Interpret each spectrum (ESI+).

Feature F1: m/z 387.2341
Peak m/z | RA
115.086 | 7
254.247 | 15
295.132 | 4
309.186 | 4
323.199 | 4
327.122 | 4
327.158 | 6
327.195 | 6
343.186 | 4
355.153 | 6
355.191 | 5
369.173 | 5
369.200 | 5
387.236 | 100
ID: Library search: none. Formula: undetermined. Mass differences fit C6H6 to 309.186. Fragments with one fitting formula: 115.086 C5H11N2O+. RT 488 s.

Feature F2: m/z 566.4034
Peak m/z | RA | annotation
148.111 | 13 | C10H14N+
211.147 | 11 | C16H19+
225.162 | 29 | C17H21+
236.163 | 21 | C14H22NO2+
237.163 | 12 | C18H21+
240.173 | 15 | C17H22N+
254.188 | 15 | C18H24N+
306.204 | 17 | C18H28NO3+
310.199 | 20 | C17H28NO4+
324.215 | 100 | C18H30NO4+
420.286 | 10 | 
438.297 | 42 | 
548.391 | 38 | C32H54NO6+ loss of H2O
566.402 | 61 | C32H56NO7+ precursor
ID: Best ion formula, uncertain: C32H56NO7+. RT 491 s.

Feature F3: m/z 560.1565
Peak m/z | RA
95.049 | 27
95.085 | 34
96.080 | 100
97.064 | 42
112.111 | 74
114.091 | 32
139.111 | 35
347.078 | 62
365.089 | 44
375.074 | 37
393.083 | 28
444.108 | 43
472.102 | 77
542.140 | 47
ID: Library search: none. Tentative formulas, best first: C27H30NO10S+, score 0.36. Fragments with one fitting formula: 139.111 C9H15O+, 114.091 C6H12NO+, 112.111 C7H14N+, 97.064 C6H9O+, 96.080 C6H10N+, 95.085 C7H11+, 95.049 C6H7O+. RT 500 s.

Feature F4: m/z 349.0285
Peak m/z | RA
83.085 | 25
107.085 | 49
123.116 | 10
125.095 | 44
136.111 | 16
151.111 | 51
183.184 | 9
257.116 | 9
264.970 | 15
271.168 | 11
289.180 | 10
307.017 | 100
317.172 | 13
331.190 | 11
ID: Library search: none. Tentative formulas, best first: C10H15NaO10P+, score 0.16. Mass differences fit C2H2O to 307.017. Fragments with one fitting formula: 136.111 C9H14N+, 125.095 C8H13O+, 123.116 C9H15+, 107.085 C8H11+, 83.085 C6H11+. RT 503 s.

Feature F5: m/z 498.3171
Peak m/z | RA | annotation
86.096 | 4 | 
104.106 | 49 | C5H14NO+
117.054 | 6 | C5H9O3+
184.072 | 100 | C5H15NO4P+
258.108 | 4 | 
448.279 | 5 | C22H43NO6P+ loss of CH6O2
498.316 | 11 | C23H49NO8P+ precursor
ID: A weak lead: LPC 15:0;O, C23H48NO8P, [M+H]+. RT 502 s.

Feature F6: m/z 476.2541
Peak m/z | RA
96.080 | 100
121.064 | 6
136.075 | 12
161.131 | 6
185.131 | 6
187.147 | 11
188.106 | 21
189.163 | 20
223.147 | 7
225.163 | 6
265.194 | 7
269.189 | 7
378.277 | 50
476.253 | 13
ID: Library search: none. Tentative formulas, best first: C26H39NO5P+, score 0.30. Mass differences fit H3PO4 to 378.277. Fragments with one fitting formula: 161.131 C12H17+, 136.075 C8H10NO+, 121.064 C8H9O+, 96.080 C6H10N+. RT 505 s.

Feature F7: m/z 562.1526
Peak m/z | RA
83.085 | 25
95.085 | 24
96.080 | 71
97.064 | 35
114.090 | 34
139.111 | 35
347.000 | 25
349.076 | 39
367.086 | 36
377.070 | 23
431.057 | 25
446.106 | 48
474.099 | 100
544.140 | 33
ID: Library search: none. Tentative formulas, best first: C26H28NO13+, score 0.78. Top candidate: [M+H]+ of C26H27NO13. Under C26H28NO13+: assigned ions: 544.140 C26H26NO12+, 474.099 C22H20NO11+, 446.106 C21H20NO10+, 431.057 C20H15O11+, 377.070 C14H17O12+, 139.111 C9H15O+, 114.090 C6H12NO+, 97.064 C6H9O+, 96.080 C6H10N+, 95.085 C7H11+, 83.085 C6H11+. Mass differences fit H2O to 544.140. RT 495 s.

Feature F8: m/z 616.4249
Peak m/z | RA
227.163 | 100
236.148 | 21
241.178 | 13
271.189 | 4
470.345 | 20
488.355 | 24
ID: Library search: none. Tentative formulas, best first: C29H62NO12+, score 0.61. Top candidate: [M+NH4]+ of C29H58O12. Under C29H62NO12+: fragments: 488.355 C26H50NO7+, 470.345 C26H48NO6+, 241.178 C14H25O3+, 236.148 C10H22NO5+, 227.163 C13H23O3+. RT 507 s.

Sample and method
Source given for the study: environmental samples
Mass spectrometer: LTQ Orbitrap Elite
Material: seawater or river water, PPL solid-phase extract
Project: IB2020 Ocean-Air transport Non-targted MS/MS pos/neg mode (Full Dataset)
